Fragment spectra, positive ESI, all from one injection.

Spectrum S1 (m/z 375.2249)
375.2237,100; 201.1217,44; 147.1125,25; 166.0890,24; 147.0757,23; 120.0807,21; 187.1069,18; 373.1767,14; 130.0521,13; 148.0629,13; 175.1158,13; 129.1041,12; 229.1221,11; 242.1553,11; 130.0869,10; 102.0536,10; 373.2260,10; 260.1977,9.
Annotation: Fragments with one fitting formula: 129.1041 C6H13N2O+, 102.0536 C4H8NO2+. RT = 1.3 min

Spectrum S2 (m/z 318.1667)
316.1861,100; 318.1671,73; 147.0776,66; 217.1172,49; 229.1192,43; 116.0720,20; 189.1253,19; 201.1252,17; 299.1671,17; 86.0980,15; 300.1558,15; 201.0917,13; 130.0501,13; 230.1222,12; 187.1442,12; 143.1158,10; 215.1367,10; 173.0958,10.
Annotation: Likely formula C13H23N3O6 ([M+H]+, ion C13H24N3O6+). (p = 0.85). RT = 1.3 min.
Peaks:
318.1671 = C13H24N3O6+ (precursor)
300.1558 = C13H22N3O5+ (H2O lost)
229.1192 = C10H17N2O4+ (C3H7NO2 lost)
217.1172 = C9H17N2O4+
201.1252 = C9H17N2O3+
189.1253 = C8H17N2O3+
187.1442 = C9H19N2O2+
173.0958 = C12H13O+
147.0776 = C5H11N2O3+
130.0501 = C5H8NO3+
116.0720 = C5H10NO2+
86.0980 = C5H12N+

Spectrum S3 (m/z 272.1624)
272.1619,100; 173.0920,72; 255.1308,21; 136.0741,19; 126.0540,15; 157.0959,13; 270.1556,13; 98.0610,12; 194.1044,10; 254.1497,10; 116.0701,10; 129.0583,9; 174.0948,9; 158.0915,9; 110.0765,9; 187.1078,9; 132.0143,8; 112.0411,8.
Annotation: Best ion formula, uncertain: C12H22N3O4+. This scan alone may not settle the call. (p = 0.59). RT = 1.3 min.
Peaks:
272.1619 = C12H22N3O4+ (precursor)
254.1497 = C12H20N3O3+ (H2O lost)
187.1078 = C8H15N2O3+ (C4H7NO lost)
173.0920 = C7H13N2O3+ (C5H9NO lost)
158.0915 = C6H12N3O2+
157.0959 = C7H13N2O2+
126.0540 = C6H8NO2+
116.0701 = C5H10NO2+
112.0411 = C5H6NO2+
98.0610 = C5H8NO+

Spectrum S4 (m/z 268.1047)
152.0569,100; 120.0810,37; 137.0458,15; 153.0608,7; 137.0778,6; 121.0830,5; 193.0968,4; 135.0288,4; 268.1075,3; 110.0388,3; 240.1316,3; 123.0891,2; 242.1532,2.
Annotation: Tentatively 2'-Deoxyguanosine, N=c1nc(O)c2ncn(C3CC(O)C(CO)O3)c2[nH]1 (C10H13N5O4, [M+H]+). (p = 0.56). RT = 1.3 min.
Peaks:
268.1075 = C10H14N5O4+ (precursor)
152.0569 = C5H6N5O+
137.0458 = C5H5N4O+
135.0288 = C5H3N4O+
120.0810 = C8H10N+
Ranked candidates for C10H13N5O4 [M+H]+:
2'-Deoxyguanosine, N=c1nc(O)c2ncn(C3CC(O)C(CO)O3)c2[nH]1 0.56
Nc1nc(=O)c2ncn(C3OC(CO)CC3O)c2[nH]1 0.04
not listed 0.40

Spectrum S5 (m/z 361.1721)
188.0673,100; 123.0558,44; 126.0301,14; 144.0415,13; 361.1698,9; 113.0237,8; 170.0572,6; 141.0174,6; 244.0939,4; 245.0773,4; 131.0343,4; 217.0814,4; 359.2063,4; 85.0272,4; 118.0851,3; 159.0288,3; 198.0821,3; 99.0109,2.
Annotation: Best ion formula, uncertain: C14H25N4O7+. (p = 0.68). RT = 1.3 min.
Peaks:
361.1698 = C14H25N4O7+ (precursor)
245.0773 = C9H13N2O6+
244.0939 = C9H14N3O5+
188.0673 = C6H10N3O4+
170.0572 = C6H8N3O3+
144.0415 = C4H6N3O3+
141.0174 = C6H5O4+
126.0301 = C4H4N3O2+
123.0558 = C6H7N2O+
113.0237 = C5H5O3+

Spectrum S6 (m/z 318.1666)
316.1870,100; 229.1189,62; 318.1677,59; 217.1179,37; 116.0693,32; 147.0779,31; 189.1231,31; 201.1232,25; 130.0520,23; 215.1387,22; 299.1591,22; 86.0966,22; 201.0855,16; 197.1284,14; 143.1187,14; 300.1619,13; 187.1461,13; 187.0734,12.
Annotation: Likely formula C13H23N3O6 ([M+H]+, ion C13H24N3O6+). This scan alone may not settle the call. (p = 0.88). RT = 1.3 min.
Peaks:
318.1677 = C13H24N3O6+ (precursor)
229.1189 = C10H17N2O4+ (C3H7NO2 lost)
217.1179 = C9H17N2O4+
215.1387 = C10H19N2O3+
201.1232 = C9H17N2O3+
201.0855 = C8H13N2O4+
197.1284 = C10H17N2O2+
189.1231 = C8H17N2O3+
187.1461 = C9H19N2O2+
187.0734 = C7H11N2O4+
147.0779 = C5H11N2O3+
143.1187 = C7H15N2O+
116.0693 = C5H10NO2+
86.0966 = C5H12N+

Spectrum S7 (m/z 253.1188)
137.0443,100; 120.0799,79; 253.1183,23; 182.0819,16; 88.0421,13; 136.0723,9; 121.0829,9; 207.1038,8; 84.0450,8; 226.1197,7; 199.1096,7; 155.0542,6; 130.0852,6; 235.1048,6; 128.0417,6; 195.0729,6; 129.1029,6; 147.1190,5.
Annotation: Fragments with one fitting formula: 84.0450 C4H6NO+. Candidate ion formulas, none certain: C10H22O5P+ (49% of fragment height). RT = 1.3 min

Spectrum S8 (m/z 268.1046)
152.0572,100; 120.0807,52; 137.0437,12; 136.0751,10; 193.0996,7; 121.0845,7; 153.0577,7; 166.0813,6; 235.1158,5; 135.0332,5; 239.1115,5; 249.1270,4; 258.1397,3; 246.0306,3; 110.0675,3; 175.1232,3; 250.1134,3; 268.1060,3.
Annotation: Tentatively 2'-Deoxyguanosine, N=c1nc(O)c2ncn(C3CC(O)C(CO)O3)c2[nH]1 (C10H13N5O4, [M+H]+). Class: Purine nucleosides. (p = 0.55). RT = 1.3 min.
Peaks:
268.1060 = C10H14N5O4+ (precursor)
152.0572 = C5H6N5O+
136.0751 = C8H10NO+
120.0807 = C8H10N+
Ranked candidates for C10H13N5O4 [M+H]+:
2'-Deoxyguanosine, N=c1nc(O)c2ncn(C3CC(O)C(CO)O3)c2[nH]1 0.55
Nc1nc(=O)c2ncn(C3OC(CO)CC3O)c2[nH]1 0.04
not listed 0.41

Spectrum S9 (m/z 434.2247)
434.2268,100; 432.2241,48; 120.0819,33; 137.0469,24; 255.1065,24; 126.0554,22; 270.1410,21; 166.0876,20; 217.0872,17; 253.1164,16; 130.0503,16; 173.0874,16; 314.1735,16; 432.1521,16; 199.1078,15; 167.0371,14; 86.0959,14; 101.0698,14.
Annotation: Fragments with one fitting formula: 101.0698 C4H9N2O+, 86.0959 C5H12N+. RT = 1.3 min

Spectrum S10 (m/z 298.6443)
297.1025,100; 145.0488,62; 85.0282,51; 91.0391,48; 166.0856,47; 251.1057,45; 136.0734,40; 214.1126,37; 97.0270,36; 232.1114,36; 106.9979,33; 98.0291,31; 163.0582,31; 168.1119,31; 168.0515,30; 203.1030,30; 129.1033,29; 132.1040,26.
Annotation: Fragments with one fitting formula: 91.0391 C3H7O3+. RT = 1.3 min

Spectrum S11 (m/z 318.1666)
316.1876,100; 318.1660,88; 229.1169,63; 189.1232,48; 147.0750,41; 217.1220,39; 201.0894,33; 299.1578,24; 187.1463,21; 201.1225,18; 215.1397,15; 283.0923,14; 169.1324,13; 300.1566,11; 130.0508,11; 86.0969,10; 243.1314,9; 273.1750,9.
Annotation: Likely formula C13H23N3O6 ([M+H]+, ion C13H24N3O6+). This scan alone may not settle the call. (p = 0.88). RT = 1.3 min.
Peaks:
318.1660 = C13H24N3O6+ (precursor)
300.1566 = C13H22N3O5+ (H2O lost)
229.1169 = C10H17N2O4+ (C3H7NO2 lost)
215.1397 = C10H19N2O3+
201.1225 = C9H17N2O3+
189.1232 = C8H17N2O3+
187.1463 = C9H19N2O2+
169.1324 = C9H17N2O+
147.0750 = C5H11N2O3+
130.0508 = C5H8NO3+
86.0969 = C5H12N+

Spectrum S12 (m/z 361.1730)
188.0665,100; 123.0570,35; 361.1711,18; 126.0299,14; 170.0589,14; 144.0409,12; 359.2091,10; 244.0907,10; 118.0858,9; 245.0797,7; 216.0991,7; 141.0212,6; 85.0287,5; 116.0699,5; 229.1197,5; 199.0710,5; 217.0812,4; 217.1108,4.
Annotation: Best ion formula, uncertain: C14H25N4O7+. (p = 0.68). RT = 1.3 min.
Peaks:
361.1711 = C14H25N4O7+ (precursor)
244.0907 = C9H14N3O5+
229.1197 = C10H17N2O4+
217.0812 = C8H13N2O5+
216.0991 = C8H14N3O4+
199.0710 = C8H11N2O4+
188.0665 = C6H10N3O4+
144.0409 = C4H6N3O3+
126.0299 = C4H4N3O2+
123.0570 = C6H7N2O+
118.0858 = C5H12NO2+
116.0699 = C5H10NO2+
85.0287 = C4H5O2+

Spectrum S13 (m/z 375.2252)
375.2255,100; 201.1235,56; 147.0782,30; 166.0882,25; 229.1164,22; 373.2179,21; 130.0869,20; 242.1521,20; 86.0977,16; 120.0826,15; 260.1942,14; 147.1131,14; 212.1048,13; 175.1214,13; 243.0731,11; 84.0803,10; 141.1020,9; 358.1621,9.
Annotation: Fragments with one fitting formula: 86.0977 C5H12N+, 84.0803 C5H10N+. RT = 1.3 min

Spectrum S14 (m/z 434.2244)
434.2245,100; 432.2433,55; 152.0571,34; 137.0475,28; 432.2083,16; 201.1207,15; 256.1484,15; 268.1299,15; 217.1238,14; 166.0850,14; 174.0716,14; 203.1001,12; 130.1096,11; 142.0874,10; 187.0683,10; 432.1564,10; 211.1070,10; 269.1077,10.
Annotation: No confident match or formula. RT = 1.3 min

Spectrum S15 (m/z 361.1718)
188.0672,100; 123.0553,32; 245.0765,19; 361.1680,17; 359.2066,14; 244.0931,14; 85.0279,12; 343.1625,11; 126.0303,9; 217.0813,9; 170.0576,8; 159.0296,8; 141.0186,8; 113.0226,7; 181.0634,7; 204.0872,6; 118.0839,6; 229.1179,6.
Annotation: Best ion formula, uncertain: C14H25N4O7+. (p = 0.68). RT = 1.3 min.
Peaks:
343.1625 = C14H23N4O6+ (H2O lost)
245.0765 = C9H13N2O6+
244.0931 = C9H14N3O5+
229.1179 = C10H17N2O4+
217.0813 = C8H13N2O5+
204.0872 = C8H14NO5+
188.0672 = C6H10N3O4+
141.0186 = C6H5O4+
126.0303 = C4H4N3O2+
123.0553 = C6H7N2O+
113.0226 = C5H5O3+
85.0279 = C4H5O2+

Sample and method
Source: Mus musculus
Instrument: maXis
Study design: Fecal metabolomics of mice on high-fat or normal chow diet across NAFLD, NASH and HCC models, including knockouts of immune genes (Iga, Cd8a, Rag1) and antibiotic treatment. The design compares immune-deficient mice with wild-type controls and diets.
Strain: C57Bl/6
Treatment: high-fat diet
Health: NASH, obesity, HCC, ABX
Antibiotics: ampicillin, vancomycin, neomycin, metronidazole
Extract: ethanol-water (9:1)
Material: feces
Method: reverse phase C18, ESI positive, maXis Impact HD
Time: 11 months
Title: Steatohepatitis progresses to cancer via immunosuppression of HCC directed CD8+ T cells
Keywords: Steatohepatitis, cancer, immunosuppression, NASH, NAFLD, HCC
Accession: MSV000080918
